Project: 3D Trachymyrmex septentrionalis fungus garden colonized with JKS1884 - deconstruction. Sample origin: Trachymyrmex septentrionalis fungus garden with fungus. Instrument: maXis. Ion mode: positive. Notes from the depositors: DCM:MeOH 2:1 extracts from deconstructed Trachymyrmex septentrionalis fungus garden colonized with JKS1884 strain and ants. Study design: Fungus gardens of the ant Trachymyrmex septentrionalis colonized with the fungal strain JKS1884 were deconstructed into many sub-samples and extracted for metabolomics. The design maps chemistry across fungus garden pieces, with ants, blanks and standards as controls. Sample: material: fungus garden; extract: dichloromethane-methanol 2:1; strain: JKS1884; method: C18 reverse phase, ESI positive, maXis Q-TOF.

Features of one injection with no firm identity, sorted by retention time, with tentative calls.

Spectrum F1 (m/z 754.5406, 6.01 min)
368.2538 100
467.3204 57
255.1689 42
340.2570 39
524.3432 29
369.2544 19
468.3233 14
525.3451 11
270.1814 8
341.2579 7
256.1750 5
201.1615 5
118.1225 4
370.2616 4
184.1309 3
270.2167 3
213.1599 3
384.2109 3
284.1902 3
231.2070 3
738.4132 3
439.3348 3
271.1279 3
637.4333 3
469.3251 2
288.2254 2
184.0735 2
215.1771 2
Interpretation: Tentatively Hypocrin NPDG C, CCCCCCCC(=O)NC(C)(C)C(=O)NCC(=O)NC(CC(C)C)C(=O)NC(C)(C)C(=O)NCC(=O)NC(C(=O)NC(CO)CC(C)C)C(C)CC or a related isomer (C38H71N7O8, [M+H]+). Likely class: Polypeptides.
Fragment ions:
  118.1225: C6H16NO+
  255.1689: C11H21N5O2+•
  270.1814: C13H24N3O3+
  340.2570: C13H34N5O5+
  467.3204: C19H43N6O7+

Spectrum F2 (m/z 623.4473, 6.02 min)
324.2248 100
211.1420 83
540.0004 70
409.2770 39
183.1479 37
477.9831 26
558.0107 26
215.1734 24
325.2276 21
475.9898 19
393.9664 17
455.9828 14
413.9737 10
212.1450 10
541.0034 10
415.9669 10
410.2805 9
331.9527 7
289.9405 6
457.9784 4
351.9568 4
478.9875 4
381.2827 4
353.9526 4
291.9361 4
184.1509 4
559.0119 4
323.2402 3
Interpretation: Tentatively CCC(C)C(NC(=O)C1CCCN1)C(=O)NC(CC(C)C)C(=O)NC(C)(C)C(=O)N1CCCC1C(=O)NC(CO)CC(C)C or a related isomer (C32H58N6O6, [M+H]+).
Fragment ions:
  211.1420: C9H17N5O+•
  324.2248: C12H30N5O5+
  409.2770: C16H37N6O6+
Structure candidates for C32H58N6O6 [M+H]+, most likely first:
  CCC(C)C(NC(=O)C1CCCN1)C(=O)NC(CC(C)C)C(=O)NC(C)(C)C(=O)N1CCCC1C(=O)NC(CO)CC(C)C, p=0.20
  not listed, p=0.80

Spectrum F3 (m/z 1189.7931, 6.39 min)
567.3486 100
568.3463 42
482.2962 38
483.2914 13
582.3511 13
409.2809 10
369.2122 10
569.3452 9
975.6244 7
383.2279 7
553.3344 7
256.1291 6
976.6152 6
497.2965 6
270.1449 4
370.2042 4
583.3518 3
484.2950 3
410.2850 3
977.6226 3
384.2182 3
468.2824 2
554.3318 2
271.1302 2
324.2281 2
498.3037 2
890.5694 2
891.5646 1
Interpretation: Best ion formula, uncertain: C59H105N12O13+. A better scan would help confirm this. Some main peaks are unassigned, so the spectrum may be mixed.

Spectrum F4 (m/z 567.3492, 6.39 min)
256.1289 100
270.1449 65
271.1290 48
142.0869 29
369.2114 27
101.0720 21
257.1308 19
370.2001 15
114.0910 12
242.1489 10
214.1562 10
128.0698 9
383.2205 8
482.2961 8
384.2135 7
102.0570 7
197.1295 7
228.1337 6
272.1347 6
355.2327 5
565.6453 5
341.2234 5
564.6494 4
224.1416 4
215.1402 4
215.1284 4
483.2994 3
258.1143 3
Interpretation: Small ions: 142.0869 C7H12NO2+, 101.0720 C4H9N2O+. Formula candidates: C27H47N6O7+ (91% of fragment height). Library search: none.

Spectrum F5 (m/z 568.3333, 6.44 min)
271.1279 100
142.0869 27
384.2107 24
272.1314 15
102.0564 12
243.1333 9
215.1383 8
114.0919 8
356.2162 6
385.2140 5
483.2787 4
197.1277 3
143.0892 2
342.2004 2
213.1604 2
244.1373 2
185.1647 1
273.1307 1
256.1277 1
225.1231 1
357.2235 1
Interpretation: Small ions: 142.0869 C7H12NO2+, 114.0919 C6H12NO+. No formula scored well. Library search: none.

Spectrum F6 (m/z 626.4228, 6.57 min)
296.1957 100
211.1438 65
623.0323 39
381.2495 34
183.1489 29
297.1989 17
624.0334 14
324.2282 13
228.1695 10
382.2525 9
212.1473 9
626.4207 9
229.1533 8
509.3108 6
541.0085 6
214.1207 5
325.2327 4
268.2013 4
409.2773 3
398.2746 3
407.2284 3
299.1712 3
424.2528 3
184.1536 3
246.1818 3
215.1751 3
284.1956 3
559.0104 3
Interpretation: Best ion formula, uncertain: C30H56N7O7+.
Fragment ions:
  183.1489: C10H19N2O+
  211.1438: C11H19N2O2+
  324.2282: C17H30N3O3+
  381.2495: C19H33N4O4+
  509.3108: C24H41N6O6+ (loss of C6H15NO)
  626.4207: precursor
Structure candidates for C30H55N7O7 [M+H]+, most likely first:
  CC(C)CC(CO)NC(=O)C(CCC(N)=O)NC(=O)C(C)(C)NC(=O)C(C)(C)NC(=O)C(CC(C)C)NC(=O)C1CCCN1 (in silico), p=0.10
  not listed, p=0.90

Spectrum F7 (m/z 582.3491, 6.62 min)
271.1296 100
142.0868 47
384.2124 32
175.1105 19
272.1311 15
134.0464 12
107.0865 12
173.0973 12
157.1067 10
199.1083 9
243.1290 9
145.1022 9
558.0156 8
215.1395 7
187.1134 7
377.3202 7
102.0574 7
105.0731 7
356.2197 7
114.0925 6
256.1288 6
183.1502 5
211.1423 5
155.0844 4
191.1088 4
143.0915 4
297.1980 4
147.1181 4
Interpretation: Small ions: 145.1022 C11H13+, 142.0868 C7H12NO2+, 107.0865 C8H11+. No formula scored well. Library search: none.

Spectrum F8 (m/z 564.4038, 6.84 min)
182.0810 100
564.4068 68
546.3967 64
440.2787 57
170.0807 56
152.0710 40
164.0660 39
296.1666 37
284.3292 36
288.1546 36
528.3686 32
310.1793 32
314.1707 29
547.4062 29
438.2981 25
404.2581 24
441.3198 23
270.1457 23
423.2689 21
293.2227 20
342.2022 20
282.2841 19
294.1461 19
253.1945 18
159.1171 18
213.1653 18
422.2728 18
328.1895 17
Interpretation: Losses from the precursor: H2O to 546.3967. Small ions: 159.1171 C12H15+, 152.0710 C8H10NO2+. No formula scored well. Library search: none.

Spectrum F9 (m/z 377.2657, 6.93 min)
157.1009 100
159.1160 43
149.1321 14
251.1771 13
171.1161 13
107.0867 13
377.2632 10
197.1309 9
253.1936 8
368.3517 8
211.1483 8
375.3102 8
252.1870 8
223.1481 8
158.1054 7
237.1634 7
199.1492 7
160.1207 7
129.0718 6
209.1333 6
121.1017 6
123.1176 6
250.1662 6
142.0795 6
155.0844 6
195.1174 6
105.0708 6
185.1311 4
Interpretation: Likely the lipid MG 18:2 (C21H38O4, [M+Na]+). Another ion of the same compound would help confirm this.
Fragment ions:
  105.0708: C8H9+
  107.0867: C8H11+
  121.1017: C9H13+
  123.1176: C9H15+
  149.1321: C11H17+
  157.1009: C12H13+
  199.1492: C15H19+ (loss of C6H19NaO4)
  377.2632: precursor

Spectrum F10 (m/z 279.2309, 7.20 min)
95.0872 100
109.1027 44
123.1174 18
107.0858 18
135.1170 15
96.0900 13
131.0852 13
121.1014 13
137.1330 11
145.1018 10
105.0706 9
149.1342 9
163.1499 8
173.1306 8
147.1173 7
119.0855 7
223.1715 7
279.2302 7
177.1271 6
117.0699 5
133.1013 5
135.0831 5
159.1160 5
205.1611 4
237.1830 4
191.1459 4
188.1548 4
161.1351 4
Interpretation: The ion is C18H31O2+. Some main peaks are unassigned, so the spectrum may be mixed.

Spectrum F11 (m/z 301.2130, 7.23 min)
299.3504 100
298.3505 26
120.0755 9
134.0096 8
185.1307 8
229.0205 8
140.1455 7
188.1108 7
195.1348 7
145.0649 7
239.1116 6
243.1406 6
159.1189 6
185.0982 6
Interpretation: The ion is C18H30NaO2+. Another ion of the same compound would help confirm this. Some main peaks are unassigned, so the spectrum may be mixed.

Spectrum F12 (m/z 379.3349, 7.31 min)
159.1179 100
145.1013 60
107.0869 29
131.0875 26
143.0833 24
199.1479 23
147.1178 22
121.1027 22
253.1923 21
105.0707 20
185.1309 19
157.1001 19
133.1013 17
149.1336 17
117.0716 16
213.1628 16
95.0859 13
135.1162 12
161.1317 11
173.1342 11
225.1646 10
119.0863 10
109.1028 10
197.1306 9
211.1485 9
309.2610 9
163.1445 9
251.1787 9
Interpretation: Likely formula C28H46O2 ([M+H-2H2O]+, ion C28H43+). A better scan would help confirm this.
Fragment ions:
  95.0859: C7H11+
  105.0707: C8H9+
  119.0863: C9H11+
  133.1013: C10H13+
  135.1162: C10H15+
  145.1013: C11H13+
  147.1178: C11H15+
  149.1336: C11H17+
  159.1179: C12H15+
  199.1479: C15H19+ (loss of C13H24)
  211.1485: C16H19+ (loss of C12H24)
  225.1646: C17H21+ (loss of C11H22)
  251.1787: C19H23+ (loss of C9H20)

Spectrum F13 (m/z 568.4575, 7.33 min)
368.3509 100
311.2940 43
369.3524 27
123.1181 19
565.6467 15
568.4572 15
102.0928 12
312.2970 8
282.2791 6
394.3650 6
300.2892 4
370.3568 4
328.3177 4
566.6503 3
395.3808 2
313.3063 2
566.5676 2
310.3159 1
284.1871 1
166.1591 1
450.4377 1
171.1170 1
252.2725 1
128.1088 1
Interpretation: Likely formula C33H61NO6 ([M+H]+, ion C33H62NO6+). A better scan would help confirm this.
Fragment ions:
  282.2791: C18H36NO+
  300.2892: C18H38NO2+
  311.2940: C20H39O2+
  368.3509: C23H46NO2+
  568.4572: precursor
Structure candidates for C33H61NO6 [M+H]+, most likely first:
  CCCCCCCCCCCCCCCCCC(=O)OCCN1C(C)(C)CC(OC(=O)CCC(=O)O)CC1(C)C (in silico), p=0.15
  not listed, p=0.85

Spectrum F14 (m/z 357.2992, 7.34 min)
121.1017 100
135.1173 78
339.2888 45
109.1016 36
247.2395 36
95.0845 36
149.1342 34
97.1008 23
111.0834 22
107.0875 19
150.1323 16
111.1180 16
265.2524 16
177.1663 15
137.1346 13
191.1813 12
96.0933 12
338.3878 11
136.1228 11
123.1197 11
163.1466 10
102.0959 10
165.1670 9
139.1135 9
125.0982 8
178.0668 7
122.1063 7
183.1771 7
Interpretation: Likely formula C21H40O4 ([M+H]+, ion C21H41O4+). Likely class: Glycerolipids. A better scan would help confirm this.
Fragment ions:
  97.1008: C7H13+
  109.1016: C8H13+
  111.1180: C8H15+
  121.1017: C9H13+
  135.1173: C10H15+
  265.2524: C18H33O+ (loss of C3H8O3)
  339.2888: C21H39O3+ (loss of H2O)

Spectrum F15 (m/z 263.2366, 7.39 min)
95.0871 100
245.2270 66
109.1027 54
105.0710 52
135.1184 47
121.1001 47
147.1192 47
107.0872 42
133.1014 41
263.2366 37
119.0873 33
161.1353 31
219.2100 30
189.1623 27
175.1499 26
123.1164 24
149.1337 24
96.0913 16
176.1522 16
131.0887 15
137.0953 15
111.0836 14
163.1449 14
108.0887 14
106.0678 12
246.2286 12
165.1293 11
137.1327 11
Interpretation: The ion is C18H31O+. A better scan would help confirm this. Some main peaks are unassigned, so the spectrum may be mixed.
